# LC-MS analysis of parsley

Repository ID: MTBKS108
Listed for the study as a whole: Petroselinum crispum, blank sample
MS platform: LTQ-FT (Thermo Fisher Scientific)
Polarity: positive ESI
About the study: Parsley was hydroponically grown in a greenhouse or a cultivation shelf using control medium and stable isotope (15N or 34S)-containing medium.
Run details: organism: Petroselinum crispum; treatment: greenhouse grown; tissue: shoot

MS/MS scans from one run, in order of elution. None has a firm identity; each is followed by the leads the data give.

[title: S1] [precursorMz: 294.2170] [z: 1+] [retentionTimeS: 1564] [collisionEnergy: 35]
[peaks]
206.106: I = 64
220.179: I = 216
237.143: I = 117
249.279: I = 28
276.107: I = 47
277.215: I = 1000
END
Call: Ranked ion formulas (unconfirmed): C16H28N3O2+ 0.39.

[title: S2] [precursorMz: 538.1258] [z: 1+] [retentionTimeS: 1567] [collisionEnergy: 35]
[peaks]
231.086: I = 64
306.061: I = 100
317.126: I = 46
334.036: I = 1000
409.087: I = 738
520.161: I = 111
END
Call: Ranked ion formulas (unconfirmed): C27H25NO9P+ 0.30.

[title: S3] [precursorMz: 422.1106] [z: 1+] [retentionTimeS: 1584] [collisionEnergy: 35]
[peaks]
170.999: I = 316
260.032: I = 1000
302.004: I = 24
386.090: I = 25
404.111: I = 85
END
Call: Ranked ion formulas (unconfirmed): C18H21N3O7P+ 0.74. Top candidate: [M+H]+ of C18H20N3O7P.

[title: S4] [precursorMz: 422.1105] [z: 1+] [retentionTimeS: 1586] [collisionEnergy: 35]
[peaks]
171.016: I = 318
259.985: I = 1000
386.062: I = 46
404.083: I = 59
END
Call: Ranked ion formulas (unconfirmed): C18H21N3O7P+ 0.63. Top candidate: [M+H]+ of C18H20N3O7P.

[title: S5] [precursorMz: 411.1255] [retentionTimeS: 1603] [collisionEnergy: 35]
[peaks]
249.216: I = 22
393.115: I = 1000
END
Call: Ion formula probably C17H24NaO10+.
Peak formulas, by exact mass: 393.115 C17H22NaO9+ loss of H2O

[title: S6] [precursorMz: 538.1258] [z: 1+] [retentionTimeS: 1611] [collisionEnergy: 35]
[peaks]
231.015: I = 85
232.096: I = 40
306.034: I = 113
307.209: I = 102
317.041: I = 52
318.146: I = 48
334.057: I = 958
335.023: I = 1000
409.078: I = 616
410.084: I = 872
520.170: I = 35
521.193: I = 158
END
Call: Ranked ion formulas (unconfirmed): C21H29KN3O9S+ 0.18.

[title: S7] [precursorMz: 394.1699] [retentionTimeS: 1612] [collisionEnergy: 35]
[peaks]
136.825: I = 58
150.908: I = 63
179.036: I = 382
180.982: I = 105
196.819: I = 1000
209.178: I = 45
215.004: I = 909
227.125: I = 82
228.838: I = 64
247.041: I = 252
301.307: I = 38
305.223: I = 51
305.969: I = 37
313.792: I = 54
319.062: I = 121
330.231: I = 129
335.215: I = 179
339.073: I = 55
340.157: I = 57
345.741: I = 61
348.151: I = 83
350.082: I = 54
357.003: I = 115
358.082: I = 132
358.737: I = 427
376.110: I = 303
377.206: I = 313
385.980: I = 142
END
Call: Ion formula probably C16H28NO10+. A better scan would help confirm this. Much of the strong signal is not assigned to this ion.

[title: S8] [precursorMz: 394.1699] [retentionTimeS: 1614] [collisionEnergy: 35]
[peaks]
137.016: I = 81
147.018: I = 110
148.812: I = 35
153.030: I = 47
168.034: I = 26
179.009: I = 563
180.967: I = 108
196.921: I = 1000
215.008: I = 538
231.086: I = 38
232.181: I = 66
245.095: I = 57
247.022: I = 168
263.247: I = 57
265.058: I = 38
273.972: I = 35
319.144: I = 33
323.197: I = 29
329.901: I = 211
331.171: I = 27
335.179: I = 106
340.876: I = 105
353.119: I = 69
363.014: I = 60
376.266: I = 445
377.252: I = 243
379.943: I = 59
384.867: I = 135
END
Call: Ion formula probably C16H28NO10+. A better scan would help confirm this. Much of the strong signal is not assigned to this ion.

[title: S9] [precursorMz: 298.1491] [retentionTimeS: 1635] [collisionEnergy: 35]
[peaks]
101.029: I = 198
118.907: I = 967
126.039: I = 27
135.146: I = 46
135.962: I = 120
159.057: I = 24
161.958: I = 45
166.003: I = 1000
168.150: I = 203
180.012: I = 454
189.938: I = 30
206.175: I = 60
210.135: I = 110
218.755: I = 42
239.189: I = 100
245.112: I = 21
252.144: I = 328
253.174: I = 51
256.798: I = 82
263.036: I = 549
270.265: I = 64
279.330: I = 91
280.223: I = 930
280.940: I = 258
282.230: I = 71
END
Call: Neutral losses: CH2O2 to 252.144.

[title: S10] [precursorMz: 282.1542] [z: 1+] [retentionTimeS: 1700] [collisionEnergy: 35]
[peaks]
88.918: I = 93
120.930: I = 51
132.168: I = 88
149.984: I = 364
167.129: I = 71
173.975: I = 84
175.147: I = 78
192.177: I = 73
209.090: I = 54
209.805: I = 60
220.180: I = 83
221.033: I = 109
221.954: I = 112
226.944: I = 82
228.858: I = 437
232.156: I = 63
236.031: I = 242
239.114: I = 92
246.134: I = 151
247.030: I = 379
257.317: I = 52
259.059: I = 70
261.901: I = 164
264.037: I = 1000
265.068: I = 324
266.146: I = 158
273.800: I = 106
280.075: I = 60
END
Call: Neutral losses: 2 H2O to 246.134.

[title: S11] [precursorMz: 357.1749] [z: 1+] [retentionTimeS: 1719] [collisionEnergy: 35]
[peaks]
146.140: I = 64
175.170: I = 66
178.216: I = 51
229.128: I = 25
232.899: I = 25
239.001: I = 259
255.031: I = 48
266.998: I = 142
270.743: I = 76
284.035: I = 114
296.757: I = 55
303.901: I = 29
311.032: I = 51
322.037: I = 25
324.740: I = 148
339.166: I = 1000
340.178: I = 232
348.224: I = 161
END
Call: Ranked ion formulas (unconfirmed): C14H29O10+ 0.38.

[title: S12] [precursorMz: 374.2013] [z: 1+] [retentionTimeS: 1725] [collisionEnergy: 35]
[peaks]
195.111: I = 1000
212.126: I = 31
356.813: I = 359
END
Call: Ion formula probably C14H32NO10+. Another ion of the same compound would help confirm this.

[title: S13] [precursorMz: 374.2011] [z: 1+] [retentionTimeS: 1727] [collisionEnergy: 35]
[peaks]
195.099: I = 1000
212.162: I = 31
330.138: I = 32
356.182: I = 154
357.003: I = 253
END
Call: Ion formula probably C14H32NO10+. Another ion of the same compound would help confirm this. Much of the strong signal is not assigned to this ion.

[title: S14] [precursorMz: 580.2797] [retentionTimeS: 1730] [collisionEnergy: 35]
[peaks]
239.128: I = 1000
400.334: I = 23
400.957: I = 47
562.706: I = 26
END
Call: Ranked ion formulas (unconfirmed): C28H48KNO7P+ 0.48.

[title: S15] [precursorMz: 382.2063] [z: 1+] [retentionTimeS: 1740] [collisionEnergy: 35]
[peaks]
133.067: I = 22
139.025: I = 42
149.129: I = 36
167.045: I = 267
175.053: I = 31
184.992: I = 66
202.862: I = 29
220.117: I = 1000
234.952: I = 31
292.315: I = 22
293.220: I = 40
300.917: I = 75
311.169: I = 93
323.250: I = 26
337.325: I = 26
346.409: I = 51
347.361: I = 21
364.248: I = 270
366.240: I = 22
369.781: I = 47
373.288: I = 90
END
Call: Ranked ion formulas (unconfirmed): C16H32NO9+ 0.08.

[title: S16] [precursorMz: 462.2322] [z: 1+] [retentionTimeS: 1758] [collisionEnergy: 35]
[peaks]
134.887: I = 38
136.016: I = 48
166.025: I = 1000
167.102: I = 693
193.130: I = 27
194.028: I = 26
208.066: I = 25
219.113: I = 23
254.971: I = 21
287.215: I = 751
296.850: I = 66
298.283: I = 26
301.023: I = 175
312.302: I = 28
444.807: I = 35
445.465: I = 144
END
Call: Ranked ion formulas (unconfirmed): C17H42N3O5P2S+ 0.21.

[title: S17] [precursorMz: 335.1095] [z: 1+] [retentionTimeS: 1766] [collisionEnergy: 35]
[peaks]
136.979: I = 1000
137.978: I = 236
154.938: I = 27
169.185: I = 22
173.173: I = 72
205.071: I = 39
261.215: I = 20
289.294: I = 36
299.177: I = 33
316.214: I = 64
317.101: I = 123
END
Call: Ranked ion formulas (unconfirmed): C10H24O10P+ 0.35.

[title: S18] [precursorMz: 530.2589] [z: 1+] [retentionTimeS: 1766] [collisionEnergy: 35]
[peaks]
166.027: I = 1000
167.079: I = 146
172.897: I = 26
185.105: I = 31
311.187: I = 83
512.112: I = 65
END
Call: Unknown.

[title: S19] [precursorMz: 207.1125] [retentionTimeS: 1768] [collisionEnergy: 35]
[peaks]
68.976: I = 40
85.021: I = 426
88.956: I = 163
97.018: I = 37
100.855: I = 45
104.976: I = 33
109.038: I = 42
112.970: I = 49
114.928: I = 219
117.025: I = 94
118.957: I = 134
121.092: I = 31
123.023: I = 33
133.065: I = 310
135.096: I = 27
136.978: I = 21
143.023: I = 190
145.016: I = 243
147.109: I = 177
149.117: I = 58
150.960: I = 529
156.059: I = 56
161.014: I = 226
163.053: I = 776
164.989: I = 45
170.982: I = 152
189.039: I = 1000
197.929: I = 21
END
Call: Ion formula probably C11H15N2O2+. Another ion of the same compound would help confirm this. Much of the strong signal is not assigned to this ion.
